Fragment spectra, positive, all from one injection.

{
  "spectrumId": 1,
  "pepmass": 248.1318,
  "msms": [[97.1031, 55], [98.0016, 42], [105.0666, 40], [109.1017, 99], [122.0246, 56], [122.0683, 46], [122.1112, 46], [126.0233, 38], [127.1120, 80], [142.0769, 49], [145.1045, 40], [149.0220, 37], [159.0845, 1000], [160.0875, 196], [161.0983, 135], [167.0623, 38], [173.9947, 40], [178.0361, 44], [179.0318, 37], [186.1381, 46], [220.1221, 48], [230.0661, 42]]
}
Best ion formula, uncertain: C11H22NO3S+. This scan alone may not settle the call. Observed at 191 s.
Peaks: 159.0845 = C8H15OS+ loss of C3H7NO2; 145.1045 = C8H17S+; 127.1120 = C8H15O+; 109.1017 = C8H13+

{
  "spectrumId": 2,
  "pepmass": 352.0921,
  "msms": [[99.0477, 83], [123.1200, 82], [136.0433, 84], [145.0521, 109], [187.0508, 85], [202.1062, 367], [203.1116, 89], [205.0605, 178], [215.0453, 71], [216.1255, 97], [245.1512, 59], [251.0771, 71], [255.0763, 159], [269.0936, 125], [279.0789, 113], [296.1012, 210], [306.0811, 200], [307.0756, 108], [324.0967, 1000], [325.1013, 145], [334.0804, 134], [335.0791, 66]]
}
Best ion formula, uncertain: C18H14N3O5+. This scan alone may not settle the call. Observed at 181 s.

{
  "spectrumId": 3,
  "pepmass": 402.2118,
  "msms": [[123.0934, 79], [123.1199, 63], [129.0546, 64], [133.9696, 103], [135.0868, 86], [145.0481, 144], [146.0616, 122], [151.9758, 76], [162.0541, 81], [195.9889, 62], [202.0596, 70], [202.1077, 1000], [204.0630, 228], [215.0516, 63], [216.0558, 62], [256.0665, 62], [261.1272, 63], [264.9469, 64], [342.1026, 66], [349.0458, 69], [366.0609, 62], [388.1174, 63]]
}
Likely formula C20H27N5O4 ([M+H]+, ion C20H28N5O4+). This scan alone may not settle the call. Observed at 138 s.
Peaks: 202.1077 = C9H16NO4+; 146.0616 = C9H8NO+; 129.0546 = C6H9O3+

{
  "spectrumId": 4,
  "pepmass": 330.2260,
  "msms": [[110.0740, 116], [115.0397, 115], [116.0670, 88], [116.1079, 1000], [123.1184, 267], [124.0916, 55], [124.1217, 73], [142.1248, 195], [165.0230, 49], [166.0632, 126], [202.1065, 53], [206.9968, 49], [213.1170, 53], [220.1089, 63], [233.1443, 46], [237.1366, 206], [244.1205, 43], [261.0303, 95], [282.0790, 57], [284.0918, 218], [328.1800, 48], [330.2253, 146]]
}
Likely formula C17H31NO5 ([M+H]+, ion C17H32NO5+). This scan alone may not settle the call. Observed at 165 s.
Peaks: 330.2253 = C17H32NO5+ precursor; 244.1205 = C11H18NO5+ loss of C6H14; 166.0632 = C9H10O3+•; 123.1184 = C9H15+; 116.1079 = C6H14NO+; 115.0397 = C5H7O3+

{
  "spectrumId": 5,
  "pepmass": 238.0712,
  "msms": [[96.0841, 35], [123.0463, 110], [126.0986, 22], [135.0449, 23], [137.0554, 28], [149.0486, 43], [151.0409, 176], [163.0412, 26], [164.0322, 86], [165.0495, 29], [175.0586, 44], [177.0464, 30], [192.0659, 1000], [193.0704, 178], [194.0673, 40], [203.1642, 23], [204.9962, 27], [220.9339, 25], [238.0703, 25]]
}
Likely formula C11H11NO5 ([M+H]+, ion C11H12NO5+). This scan alone may not settle the call. Observed at 137 s.
Peaks: 238.0703 = C11H12NO5+ precursor; 192.0659 = C10H10NO3+ loss of CH2O2

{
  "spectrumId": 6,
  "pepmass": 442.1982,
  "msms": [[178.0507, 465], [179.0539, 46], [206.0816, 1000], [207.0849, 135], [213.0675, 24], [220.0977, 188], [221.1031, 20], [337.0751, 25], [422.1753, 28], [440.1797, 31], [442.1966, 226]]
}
Best ion formula, uncertain: C23H28N3O6+. Observed at 156 s.
Peaks: 442.1966 = C23H28N3O6+ precursor; 220.0977 = C12H14NO3+; 206.0816 = C11H12NO3+; 178.0507 = C9H8NO3+

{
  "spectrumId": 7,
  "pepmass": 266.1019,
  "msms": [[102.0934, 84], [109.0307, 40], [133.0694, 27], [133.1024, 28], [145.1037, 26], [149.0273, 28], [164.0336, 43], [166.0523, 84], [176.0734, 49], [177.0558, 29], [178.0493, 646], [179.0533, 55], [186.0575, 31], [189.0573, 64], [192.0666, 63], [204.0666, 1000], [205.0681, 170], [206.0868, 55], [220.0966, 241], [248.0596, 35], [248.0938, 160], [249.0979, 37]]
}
Likely formula C13H15NO5 ([M+H]+, ion C13H16NO5+). This scan alone may not settle the call. Observed at 157 s.
Peaks: 248.0938 = C13H14NO4+ loss of H2O; 220.0966 = C12H14NO3+ loss of CH2O2; 204.0666 = C11H10NO3+ loss of C2H6O2; 192.0666 = C10H10NO3+ loss of C3H6O2

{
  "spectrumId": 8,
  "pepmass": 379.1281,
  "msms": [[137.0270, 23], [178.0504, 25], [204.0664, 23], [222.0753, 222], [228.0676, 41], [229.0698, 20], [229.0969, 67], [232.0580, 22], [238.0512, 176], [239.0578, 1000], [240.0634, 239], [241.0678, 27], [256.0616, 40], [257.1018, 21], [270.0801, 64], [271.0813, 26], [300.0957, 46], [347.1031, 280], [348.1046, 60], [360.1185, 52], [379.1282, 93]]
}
Likely metal adduct ion. Observed at 190 s.

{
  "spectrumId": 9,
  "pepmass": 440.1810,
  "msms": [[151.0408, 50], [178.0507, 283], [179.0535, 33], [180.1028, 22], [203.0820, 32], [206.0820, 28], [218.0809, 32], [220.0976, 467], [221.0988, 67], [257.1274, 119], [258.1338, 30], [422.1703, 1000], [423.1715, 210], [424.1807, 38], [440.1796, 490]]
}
Likely formula C23H25N3O6 ([M+H]+, ion C23H26N3O6+). Observed at 162 s.
Peaks: 440.1796 = C23H26N3O6+ precursor; 422.1703 = C23H24N3O5+ loss of H2O; 257.1274 = C12H19NO5+•; 220.0976 = C12H14NO3+; 178.0507 = C9H8NO3+

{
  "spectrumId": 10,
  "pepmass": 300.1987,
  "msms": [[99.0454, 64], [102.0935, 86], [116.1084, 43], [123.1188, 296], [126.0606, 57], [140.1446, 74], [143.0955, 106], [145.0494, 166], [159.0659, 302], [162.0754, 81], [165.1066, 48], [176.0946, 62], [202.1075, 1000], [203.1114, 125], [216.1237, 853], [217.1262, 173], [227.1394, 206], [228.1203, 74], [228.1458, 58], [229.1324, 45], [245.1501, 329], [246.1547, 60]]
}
Small ions: 140.1446 C9H18N+, 99.0454 C5H7O2+. Observed at 166 s.

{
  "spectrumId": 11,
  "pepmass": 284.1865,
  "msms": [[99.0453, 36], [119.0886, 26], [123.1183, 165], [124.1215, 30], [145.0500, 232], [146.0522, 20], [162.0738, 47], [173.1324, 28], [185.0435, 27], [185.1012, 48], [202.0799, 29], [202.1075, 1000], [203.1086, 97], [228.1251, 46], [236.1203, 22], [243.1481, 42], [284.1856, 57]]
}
Best ion formula, uncertain: C15H26NO4+. This scan alone may not settle the call. Observed at 177 s.
Peaks: 284.1856 = C15H26NO4+ precursor; 228.1251 = C11H18NO4+ loss of C4H8; 202.1075 = C9H16NO4+ loss of C6H10; 145.0500 = C6H9O4+; 123.1183 = C9H15+

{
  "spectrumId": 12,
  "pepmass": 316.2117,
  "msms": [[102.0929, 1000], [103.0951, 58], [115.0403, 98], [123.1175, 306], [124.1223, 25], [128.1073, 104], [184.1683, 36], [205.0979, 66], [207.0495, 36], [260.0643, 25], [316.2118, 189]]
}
Ion formula C16H30NO5+; adduct and structure open. This scan alone may not settle the call. Some main peaks are unassigned, so the spectrum may be mixed. Observed at 138 s.

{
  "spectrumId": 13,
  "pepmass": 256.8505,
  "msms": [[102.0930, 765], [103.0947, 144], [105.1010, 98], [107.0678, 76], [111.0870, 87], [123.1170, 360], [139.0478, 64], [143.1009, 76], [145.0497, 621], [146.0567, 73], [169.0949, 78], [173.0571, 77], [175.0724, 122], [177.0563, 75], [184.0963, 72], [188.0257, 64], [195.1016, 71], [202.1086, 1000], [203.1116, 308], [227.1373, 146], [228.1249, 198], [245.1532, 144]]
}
Unassigned. Observed at 170 s.

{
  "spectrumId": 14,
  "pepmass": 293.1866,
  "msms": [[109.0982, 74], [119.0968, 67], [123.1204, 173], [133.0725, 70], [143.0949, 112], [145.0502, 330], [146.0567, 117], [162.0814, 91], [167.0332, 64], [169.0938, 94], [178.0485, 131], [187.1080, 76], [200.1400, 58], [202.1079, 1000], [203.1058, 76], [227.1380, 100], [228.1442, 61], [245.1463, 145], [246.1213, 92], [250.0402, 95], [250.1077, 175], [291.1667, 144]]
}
Best ion formula, uncertain: C16H25N2O3+. This scan alone may not settle the call. Some main peaks are unassigned, so the spectrum may be mixed. Observed at 147 s.

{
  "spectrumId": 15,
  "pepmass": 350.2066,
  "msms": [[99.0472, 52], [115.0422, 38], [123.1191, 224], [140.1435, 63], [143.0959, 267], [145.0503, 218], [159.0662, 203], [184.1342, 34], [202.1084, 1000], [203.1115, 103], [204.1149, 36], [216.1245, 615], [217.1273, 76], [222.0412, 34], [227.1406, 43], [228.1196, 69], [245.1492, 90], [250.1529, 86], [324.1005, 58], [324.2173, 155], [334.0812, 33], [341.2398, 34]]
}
Small ions: 140.1435 C9H18N+. Formula candidates: C18H28N3O4+ 0.12. Observed at 182 s.

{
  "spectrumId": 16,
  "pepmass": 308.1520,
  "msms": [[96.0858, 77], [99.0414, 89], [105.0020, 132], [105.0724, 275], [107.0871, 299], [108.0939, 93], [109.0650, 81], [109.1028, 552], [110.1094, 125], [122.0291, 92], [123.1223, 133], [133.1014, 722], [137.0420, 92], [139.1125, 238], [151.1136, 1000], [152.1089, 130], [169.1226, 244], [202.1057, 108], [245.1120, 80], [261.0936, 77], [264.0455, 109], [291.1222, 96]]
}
Ion formula C13H26NO5S+; adduct and structure open. Observed at 162 s.
Peaks: 169.1226 = C10H17O2+; 139.1125 = C9H15O+; 137.0420 = C8H9S+; 133.1014 = C10H13+; 109.1028 = C8H13+; 109.0650 = C7H9O+; 107.0871 = C8H11+; 105.0020 = C3H5O2S+

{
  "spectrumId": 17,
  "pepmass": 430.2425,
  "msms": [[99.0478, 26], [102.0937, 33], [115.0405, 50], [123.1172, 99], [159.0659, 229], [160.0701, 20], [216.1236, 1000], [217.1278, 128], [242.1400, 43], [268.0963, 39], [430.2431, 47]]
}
Likely COC(=O)CCC(=O)OCCN1C(C)(C)CC(OC(=O)CCC(=O)OC)CC1(C)C (C21H35NO8, [M+H]+). Observed at 192 s.
Possible structures for C21H35NO8 [M+H]+ (probability): 78% COC(=O)CCC(=O)OCCN1C(C)(C)CC(OC(=O)CCC(=O)OC)CC1(C)C; 22% none of these
Peaks: 430.2431 = C21H36NO8+ precursor; 242.1400 = C12H20NO4+; 216.1236 = C10H18NO4+; 159.0659 = C7H11O4+ (*CCOC(=O)CCC(=O)OC); 123.1172 = C9H15+; 115.0405 = C5H7O3+ (*C(=O)CCC(=O)OC)

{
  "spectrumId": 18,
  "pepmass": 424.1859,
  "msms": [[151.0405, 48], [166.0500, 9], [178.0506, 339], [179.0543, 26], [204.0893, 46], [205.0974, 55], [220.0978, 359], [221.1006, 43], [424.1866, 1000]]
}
Likely formula C23H25N3O5 ([M+H]+, ion C23H26N3O5+). Observed at 173 s.
Peaks: 424.1866 = C23H26N3O5+ precursor; 220.0978 = C12H14NO3+; 205.0974 = C11H13N2O2+; 204.0893 = C11H12N2O2+•; 178.0506 = C9H8NO3+; 151.0405 = C8H7O3+

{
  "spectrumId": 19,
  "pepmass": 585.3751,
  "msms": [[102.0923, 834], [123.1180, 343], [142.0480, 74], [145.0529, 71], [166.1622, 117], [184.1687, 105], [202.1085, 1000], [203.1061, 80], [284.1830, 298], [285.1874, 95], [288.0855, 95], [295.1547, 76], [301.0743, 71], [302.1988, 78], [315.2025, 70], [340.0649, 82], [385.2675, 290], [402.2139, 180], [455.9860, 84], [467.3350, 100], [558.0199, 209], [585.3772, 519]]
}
Best ion formula, uncertain: C30H53N2O9+. Observed at 155 s.
Peaks: 585.3772 = C30H53N2O9+ precursor; 467.3350 = C22H47N2O8+; 402.2139 = C19H32NO8+; 302.1988 = C15H28NO5+; 295.1547 = C16H23O5+; 202.1085 = C9H16NO4+; 123.1180 = C9H15+; 102.0923 = C5H12NO+

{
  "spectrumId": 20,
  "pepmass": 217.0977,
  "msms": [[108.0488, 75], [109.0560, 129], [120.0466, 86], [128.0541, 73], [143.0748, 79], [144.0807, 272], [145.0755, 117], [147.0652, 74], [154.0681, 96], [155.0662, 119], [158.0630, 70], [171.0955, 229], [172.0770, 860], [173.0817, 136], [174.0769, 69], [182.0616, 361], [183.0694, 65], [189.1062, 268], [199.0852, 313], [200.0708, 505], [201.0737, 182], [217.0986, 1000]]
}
Likely formula C12H12N2O2 ([M+H]+, ion C12H13N2O2+). This scan alone may not settle the call. Observed at 159 s.
Possible structures for C12H12N2O2 [M+H]+ (probability): 30% 2-amino-5-(4-amino-3-hydroxyphenyl)phenol, Nc1ccc(-c2ccc(N)c(O)c2)cc1O; 6% 2-amino-4-(3-amino-4-hydroxyphenyl)phenol, Nc1cc(-c2ccc(O)c(N)c2)ccc1O; 64% none of these
Peaks: 217.0986 = C12H13N2O2+ precursor; 200.0708 = C12H10NO2+ loss of NH3; 182.0616 = C12H8NO+ loss of H2O + NH3; 172.0770 = C11H10NO+ loss of CH3NO; 144.0807 = C10H10N+ loss of C2H3NO2

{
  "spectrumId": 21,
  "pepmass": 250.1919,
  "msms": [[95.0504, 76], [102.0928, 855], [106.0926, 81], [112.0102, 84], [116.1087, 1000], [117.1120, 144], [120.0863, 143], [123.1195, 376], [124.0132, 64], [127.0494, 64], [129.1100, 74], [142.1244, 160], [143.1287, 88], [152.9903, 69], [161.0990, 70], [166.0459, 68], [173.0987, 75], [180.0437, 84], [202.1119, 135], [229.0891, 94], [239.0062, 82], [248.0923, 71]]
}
Small ions: 142.1244 C8H16NO+, 102.0928 C5H12NO+, 95.0504 C6H7O+. Observed at 153 s.

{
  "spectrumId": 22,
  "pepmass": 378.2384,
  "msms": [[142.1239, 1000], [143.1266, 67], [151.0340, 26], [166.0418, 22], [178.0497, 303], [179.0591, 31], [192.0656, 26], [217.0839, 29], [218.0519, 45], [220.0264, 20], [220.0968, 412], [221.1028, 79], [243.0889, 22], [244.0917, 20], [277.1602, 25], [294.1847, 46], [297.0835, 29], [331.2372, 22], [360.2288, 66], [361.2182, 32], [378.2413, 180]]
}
Best ion formula, uncertain: C20H32N3O4+. Observed at 169 s.
Peaks: 378.2413 = C20H32N3O4+ precursor; 360.2288 = C20H30N3O3+ loss of H2O; 220.0968 = C12H14NO3+; 178.0497 = C9H8NO3+; 142.1239 = C8H16NO+

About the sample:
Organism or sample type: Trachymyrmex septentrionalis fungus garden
Mass spectrometer: maXis
Material: ant trash material
Extract: dichloromethane:methanol 2:1
Method: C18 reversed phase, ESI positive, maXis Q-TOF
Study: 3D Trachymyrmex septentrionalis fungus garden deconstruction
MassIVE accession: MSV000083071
